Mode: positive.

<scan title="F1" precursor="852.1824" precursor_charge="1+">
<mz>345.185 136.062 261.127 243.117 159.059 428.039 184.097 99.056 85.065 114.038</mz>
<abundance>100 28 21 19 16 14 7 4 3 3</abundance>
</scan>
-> Assigned ions: 159.059 C6H11N2OS+, 136.062 C5H6N5+, 99.056 C4H7N2O+. [M+H]+ of C26H44N7O17P3S; a weak lead is pentanoyl-CoA, CCCCC(=O)SCCNC(=O)CCNC(=O)C(O)C(C)(C)COP(=O)(O)OP(=O)(O)OCC1OC(n2cnc3c(N)ncnc32)C(O)C1OP(=O)(O)O or something close to it. Likely class: Fatty Acyls. Estimated probability 0.53. Retention 2.2 min.
Structure candidates for C26H44N7O17P3S [M+H]+, most likely first: 29% isovaleryl-coenzyme A, CC(C)CC(=O)SCCNC(=O)CCNC(=O)C(O)C(C)(C)COP(=O)(O)OP(=O)(O)OCC1OC(n2cnc3c(N)ncnc32)C(O)C1OP(=O)(O)O; 14% pentanoyl-CoA, CCCCC(=O)SCCNC(=O)CCNC(=O)C(O)C(C)(C)COP(=O)(O)OP(=O)(O)OCC1OC(n2cnc3c(N)ncnc32)C(O)C1OP(=O)(O)O; 11% methylbutanoyl-CoA, CCC(C)C(=O)SCCNC(=O)CCNC(=O)C(O)C(C)(C)COP(=O)(O)OP(=O)(O)OCC1OC(n2cnc3c(N)ncnc32)C(O)C1OP(=O)(O)O; 3% Pivalyl-Coenzyme A, CC(C)(C)C(=O)SCCNC(=O)CCNC(=O)C(O)C(C)(C)COP(=O)(O)OP(=O)(O)OCC1OC(n2cnc3c(N)ncnc32)C(O)C1OP(=O)(O)O; 43% other

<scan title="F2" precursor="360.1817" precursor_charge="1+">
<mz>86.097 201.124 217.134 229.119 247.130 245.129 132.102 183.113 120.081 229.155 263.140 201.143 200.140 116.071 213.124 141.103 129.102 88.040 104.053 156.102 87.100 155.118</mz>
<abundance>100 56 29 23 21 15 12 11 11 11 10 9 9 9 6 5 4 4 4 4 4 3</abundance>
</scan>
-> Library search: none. Formula: undetermined. Low-mass fragments fit 141.103 C7H13N2O+, 132.102 C6H14NO2+, 120.081 C8H10N+, 116.071 C5H10NO2+, 86.097 C5H12N+. Retention 2.3 min.

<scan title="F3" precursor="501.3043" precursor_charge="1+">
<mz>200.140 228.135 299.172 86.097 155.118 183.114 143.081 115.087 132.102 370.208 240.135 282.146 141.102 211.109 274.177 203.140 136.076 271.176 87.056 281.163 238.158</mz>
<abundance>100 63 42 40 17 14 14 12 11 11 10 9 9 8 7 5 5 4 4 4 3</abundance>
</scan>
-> Best ion formula, uncertain: C22H41N6O7+. This ion alone may not settle the call. Estimated probability 0.57. Retention 2.4 min.

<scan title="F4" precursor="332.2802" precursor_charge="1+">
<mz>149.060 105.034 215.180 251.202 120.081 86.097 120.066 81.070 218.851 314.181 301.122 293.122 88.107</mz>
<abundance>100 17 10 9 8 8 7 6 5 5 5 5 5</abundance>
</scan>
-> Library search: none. Formula candidates: C18H38NO4+, score 0.89. Assuming C18H38NO4+: fragment formulas: 251.202 C16H27O2+, 215.180 C16H23+, 105.034 C7H5O+. Retention 3.7 min.

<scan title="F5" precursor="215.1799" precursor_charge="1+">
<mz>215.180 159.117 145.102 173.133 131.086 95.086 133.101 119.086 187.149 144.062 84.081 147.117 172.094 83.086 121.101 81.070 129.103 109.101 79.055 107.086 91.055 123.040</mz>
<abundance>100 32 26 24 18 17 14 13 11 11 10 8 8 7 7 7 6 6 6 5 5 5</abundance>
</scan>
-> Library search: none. Formula: undetermined. Neutral losses: C2H4 to 187.149, C3H6 to 173.133, C4H8 to 159.117, C5H8 to 147.117. Low-mass fragments fit 173.133 C13H17+, 159.117 C12H15+, 147.117 C11H15+, 145.102 C11H13+, 133.101 C10H13+, 131.086 C10H11+, 119.086 C9H11+, 95.086 C7H11+. Retention 3.7 min.

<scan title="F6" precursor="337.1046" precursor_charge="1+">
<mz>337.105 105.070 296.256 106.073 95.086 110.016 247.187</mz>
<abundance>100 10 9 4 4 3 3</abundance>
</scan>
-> Main product ions: 105.070 C8H9+, 95.086 C7H11+. Likely formula C18H18O5 ([M+Na]+, ion C18H18NaO5+). Estimated probability 0.87. Retention 4.7 min.

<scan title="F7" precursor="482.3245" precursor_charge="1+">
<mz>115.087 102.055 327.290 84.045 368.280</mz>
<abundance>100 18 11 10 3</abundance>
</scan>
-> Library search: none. Formula candidates: C25H44N3O6+, score 0.15. Low-mass fragments fit 115.087 C5H11N2O+, 102.055 C4H8NO2+, 84.045 C4H6NO+. Retention 5.3 min.

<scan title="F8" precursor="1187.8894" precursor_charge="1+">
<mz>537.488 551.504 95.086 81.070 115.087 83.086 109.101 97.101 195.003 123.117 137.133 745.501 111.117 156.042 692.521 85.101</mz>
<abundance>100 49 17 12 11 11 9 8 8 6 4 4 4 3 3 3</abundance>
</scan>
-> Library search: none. Formula: undetermined. Low-mass fragments fit 123.117 C9H15+, 115.087 C5H11N2O+, 109.101 C8H13+, 97.101 C7H13+, 95.086 C7H11+, 83.086 C6H11+, 81.070 C6H9+. Retention 5.4 min.

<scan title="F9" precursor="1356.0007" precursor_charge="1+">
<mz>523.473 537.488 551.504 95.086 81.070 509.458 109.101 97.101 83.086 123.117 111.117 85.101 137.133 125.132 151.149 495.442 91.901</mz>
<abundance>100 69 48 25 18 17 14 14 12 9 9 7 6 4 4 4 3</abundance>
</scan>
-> Ion formula C72H145N2O16P2+; adduct and structure open. This ion alone may not settle the call. Much of the strong signal is not assigned to this ion. Retention 5.6 min.

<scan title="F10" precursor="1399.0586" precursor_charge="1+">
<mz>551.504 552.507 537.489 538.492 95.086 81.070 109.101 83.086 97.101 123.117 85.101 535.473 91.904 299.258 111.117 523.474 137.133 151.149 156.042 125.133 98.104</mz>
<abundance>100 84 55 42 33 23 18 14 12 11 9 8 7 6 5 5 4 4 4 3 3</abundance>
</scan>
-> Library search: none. Formula: undetermined. Low-mass fragments fit 123.117 C9H15+, 109.101 C8H13+, 97.101 C7H13+, 95.086 C7H11+, 85.101 C6H13+, 83.086 C6H11+, 81.070 C6H9+. Retention 5.6 min.

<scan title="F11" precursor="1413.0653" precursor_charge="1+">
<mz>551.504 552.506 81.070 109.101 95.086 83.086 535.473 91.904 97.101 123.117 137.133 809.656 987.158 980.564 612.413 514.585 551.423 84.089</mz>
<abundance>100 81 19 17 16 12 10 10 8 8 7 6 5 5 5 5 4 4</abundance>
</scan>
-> Ion formula C76H152NO17P2+; adduct and structure open. Much of the strong signal is not assigned to this ion. Retention 5.7 min.

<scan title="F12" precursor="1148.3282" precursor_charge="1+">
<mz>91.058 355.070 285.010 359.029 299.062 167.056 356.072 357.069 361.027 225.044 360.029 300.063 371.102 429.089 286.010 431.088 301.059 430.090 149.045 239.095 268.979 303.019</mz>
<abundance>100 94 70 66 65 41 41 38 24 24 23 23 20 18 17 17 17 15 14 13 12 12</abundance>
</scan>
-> Reads as siloxane background ion. Estimated probability 0.95. Retention 6.0 min.

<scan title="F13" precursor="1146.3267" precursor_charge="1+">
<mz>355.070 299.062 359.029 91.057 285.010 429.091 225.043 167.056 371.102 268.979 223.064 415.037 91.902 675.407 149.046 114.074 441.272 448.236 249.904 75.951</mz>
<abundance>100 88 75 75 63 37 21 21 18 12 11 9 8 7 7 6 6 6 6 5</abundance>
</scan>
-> Reads as siloxane background ion. Estimated probability 0.95. Retention 6.1 min.

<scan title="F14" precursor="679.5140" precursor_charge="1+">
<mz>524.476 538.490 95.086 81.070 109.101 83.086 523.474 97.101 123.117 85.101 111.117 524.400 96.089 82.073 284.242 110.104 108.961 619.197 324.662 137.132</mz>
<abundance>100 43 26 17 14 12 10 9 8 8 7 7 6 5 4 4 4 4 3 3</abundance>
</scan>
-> Ion formula C36H73NO8P+; adduct and structure open. Likely class: Glycerophospholipids. The selected precursor is its M+1 isotope peak. Estimated probability 0.92. Retention 6.4 min.

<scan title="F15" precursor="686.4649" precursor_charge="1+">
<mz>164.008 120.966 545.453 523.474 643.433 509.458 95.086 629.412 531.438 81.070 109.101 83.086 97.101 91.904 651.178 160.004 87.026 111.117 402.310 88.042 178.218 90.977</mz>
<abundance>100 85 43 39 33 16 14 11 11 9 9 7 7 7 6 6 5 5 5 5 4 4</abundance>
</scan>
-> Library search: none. Formula: undetermined. Low-mass fragments fit 111.117 C8H15+, 109.101 C8H13+, 97.101 C7H13+, 95.086 C7H11+, 83.086 C6H11+, 81.070 C6H9+. Retention 7.5 min.

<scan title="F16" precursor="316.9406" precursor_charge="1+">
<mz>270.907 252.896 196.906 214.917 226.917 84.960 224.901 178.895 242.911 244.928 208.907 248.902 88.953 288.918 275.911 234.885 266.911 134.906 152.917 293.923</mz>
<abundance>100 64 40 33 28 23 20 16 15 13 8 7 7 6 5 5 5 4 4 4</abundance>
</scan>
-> Reads as inorganic or metal-containing ion. Estimated probability 0.80. Retention 7.9 min.

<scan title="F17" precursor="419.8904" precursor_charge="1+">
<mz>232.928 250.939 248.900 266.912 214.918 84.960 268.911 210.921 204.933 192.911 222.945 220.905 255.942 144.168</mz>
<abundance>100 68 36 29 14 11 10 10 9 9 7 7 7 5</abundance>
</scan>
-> Reads as inorganic or metal-containing ion. Estimated probability 0.80. Retention 7.9 min.

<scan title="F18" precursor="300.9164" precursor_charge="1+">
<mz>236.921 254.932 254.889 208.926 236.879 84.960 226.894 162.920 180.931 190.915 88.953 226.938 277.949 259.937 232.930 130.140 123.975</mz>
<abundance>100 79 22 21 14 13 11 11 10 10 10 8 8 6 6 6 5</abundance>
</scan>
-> Reads as inorganic or metal-containing ion. Estimated probability 0.80. Retention 7.9 min.

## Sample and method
Organism or sample type: Bacillus subtilis
MS platform: Q Exactive
Study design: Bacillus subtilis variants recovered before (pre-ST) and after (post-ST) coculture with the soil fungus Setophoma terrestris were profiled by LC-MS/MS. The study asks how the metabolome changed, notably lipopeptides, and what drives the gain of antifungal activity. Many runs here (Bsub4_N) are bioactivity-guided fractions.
Data set: Bacillus-Fungus interaction IV
Keywords: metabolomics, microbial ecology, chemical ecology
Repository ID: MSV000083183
